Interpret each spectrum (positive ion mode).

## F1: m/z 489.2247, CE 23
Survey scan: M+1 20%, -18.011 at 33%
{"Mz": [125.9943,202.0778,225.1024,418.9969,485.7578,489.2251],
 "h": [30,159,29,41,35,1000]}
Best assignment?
No confident formula. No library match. Retention 264 s.

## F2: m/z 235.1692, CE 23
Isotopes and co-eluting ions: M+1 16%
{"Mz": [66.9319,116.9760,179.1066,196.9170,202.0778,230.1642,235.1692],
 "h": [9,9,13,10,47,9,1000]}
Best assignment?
Tentative composition C15H23O2+. Retention 263 s.

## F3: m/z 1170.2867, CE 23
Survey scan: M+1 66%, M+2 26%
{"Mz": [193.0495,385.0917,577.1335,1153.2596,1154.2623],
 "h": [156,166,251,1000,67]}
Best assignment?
[M+NH4]+ of C60H48O24; best candidate, uncertain: O=C1OCCOC(=O)c2ccc(cc2)C(=O)OCCOC(=O)c2ccc(cc2)C(=O)OCCOC(=O)c2ccc(cc2)C(=O)OCCOC(=O)c2ccc(cc2)C(=O)OCCOC(=O)c2ccc(cc2)C(=O)OCCOC(=O)c2ccc1cc2. Retention 265 s.
Assigned peaks: 193.0495 C10H9O4+; 385.0917 C20H17O8+; 1153.2596 C60H49O24+ (loss of NH3)
Candidates for C60H48O24 [M+NH4]+, with the chance of each: 0.67 O=C1OCCOC(=O)c2ccc(cc2)C(=O)OCCOC(=O)c2ccc(cc2)C(=O)OCCOC(=O)c2ccc(cc2)C(=O)OCCOC(=O)c2ccc(cc2)C(=O)OCCOC(=O)c2ccc(cc2)C(=O)OCCOC(=O)c2ccc1cc2; 0.33 something else

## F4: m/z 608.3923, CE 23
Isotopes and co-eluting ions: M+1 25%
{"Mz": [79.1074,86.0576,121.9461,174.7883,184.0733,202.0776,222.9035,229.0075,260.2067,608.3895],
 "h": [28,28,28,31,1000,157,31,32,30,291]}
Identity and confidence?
Probably PC 22:1;O, C30H59NO9P, as [M]+. Retention 266 s.
Assigned peaks: 184.0733 C5H15NO4P+; 608.3895 C30H59NO9P+ precursor

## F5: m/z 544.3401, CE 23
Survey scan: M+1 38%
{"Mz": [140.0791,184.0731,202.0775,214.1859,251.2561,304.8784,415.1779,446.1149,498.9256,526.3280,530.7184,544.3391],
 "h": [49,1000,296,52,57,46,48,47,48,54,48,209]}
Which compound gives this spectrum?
Tentative composition C28H51NO7P+. Retention 263 s.
Assigned peaks: 184.0731 C5H15NO4P+; 526.3280 C28H49NO6P+ (loss of H2O); 544.3391 C28H51NO7P+ precursor

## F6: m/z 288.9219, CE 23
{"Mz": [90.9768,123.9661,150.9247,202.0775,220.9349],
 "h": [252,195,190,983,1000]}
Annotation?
Reads as inorganic or metal-containing ion. Retention 262 s.

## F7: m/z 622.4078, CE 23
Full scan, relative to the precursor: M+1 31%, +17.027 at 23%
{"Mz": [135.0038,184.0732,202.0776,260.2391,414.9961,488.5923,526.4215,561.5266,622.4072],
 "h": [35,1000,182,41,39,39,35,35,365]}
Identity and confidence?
Probably PC 23:1;O, C31H60NO9P, as [M+H]+. Retention 262 s.
Assigned peaks: 184.0732 C5H15NO4P+; 622.4072 C31H61NO9P+ precursor

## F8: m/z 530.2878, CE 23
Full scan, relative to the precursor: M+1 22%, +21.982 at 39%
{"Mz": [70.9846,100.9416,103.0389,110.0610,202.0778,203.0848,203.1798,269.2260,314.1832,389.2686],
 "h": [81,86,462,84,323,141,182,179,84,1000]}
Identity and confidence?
C26H45NO8P+; most likely C26H44NO8P as [M+H]+. No structure assigned. Retention 264 s.
Assigned peaks: 103.0389 C4H7O3+; 203.0848 C16H11+; 203.1798 C15H23+; 269.2260 C20H29+; 389.2686 C24H37O4+

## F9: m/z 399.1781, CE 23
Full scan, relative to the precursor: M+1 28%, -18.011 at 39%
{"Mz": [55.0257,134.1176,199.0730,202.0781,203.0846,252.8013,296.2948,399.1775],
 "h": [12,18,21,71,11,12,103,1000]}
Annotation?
Tentative composition C21H28NaO6+. This scan alone may not settle the call. Retention 264 s.

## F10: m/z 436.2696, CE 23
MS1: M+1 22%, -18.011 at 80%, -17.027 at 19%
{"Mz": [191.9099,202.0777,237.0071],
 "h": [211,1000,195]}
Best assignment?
Tentative composition C24H38NO6+. This scan alone may not settle the call. Retention 263 s.
Assigned peaks: 202.0777 C16H10+•

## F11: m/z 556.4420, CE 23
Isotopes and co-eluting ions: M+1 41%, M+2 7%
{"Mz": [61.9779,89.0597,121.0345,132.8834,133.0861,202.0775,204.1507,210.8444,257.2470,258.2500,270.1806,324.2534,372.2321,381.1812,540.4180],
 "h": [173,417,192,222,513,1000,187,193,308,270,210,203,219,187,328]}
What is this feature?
Tentative composition C28H62NO9+. Retention 266 s.

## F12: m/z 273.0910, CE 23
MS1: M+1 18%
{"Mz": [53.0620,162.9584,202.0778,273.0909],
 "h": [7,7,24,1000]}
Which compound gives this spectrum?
Tentative composition C19H13O2+. Retention 262 s.
Assigned peaks: 202.0778 C16H10+•; 273.0909 C19H13O2+ precursor

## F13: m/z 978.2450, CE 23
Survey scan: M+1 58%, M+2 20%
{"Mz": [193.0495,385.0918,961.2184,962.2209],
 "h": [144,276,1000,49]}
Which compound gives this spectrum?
[M+NH4]+ of C50H40O20, probably O=C1OCCOC(=O)c2ccc(cc2)C(=O)OCCOC(=O)c2ccc(cc2)C(=O)OCCOC(=O)c2ccc(cc2)C(=O)OCCOC(=O)c2ccc(cc2)C(=O)OCCOC(=O)c2ccc1cc2. Retention 266 s.
Assigned peaks: 193.0495 C10H9O4+; 385.0918 C20H17O8+; 961.2184 C50H41O20+ (loss of NH3)
Candidates for C50H40O20 [M+NH4]+, with the chance of each: 0.80 O=C1OCCOC(=O)c2ccc(cc2)C(=O)OCCOC(=O)c2ccc(cc2)C(=O)OCCOC(=O)c2ccc(cc2)C(=O)OCCOC(=O)c2ccc(cc2)C(=O)OCCOC(=O)c2ccc1cc2; 0.20 something else

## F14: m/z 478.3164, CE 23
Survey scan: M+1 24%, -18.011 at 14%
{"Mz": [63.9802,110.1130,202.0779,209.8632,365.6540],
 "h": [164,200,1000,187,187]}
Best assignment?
Candidate ion formulas, none certain: C27H44NO6+ (score 0.16, explains 37%). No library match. Retention 265 s.

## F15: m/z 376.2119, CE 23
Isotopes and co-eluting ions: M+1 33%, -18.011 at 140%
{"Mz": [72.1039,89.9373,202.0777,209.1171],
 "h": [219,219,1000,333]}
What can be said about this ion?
Tentative composition C21H30NO5+. This ion alone may not settle the call. Retention 264 s.
Assigned peaks: 202.0777 C16H10+•; 209.1171 C12H17O3+

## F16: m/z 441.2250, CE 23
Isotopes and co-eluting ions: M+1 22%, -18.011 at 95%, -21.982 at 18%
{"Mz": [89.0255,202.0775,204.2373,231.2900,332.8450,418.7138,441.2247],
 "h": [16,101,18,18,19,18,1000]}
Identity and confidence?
Tentative composition C24H34NaO6+. This ion alone may not settle the call. Retention 263 s.
Assigned peaks: 202.0775 C16H10+•; 441.2247 C24H34NaO6+ precursor

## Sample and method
Organism: Homo sapiens
Mass spectrometer: Thermo Orbitrap Exploris 240
Preparation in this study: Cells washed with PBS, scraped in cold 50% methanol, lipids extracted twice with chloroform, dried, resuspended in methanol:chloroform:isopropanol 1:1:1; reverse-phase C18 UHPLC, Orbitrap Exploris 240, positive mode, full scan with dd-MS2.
Time: 48 hours post infection
Treatment: HCMV infection (TB40/E-GFP)
Strain: HFF-hTERT fibroblasts
Material: cultured fibroblast cells
Sample: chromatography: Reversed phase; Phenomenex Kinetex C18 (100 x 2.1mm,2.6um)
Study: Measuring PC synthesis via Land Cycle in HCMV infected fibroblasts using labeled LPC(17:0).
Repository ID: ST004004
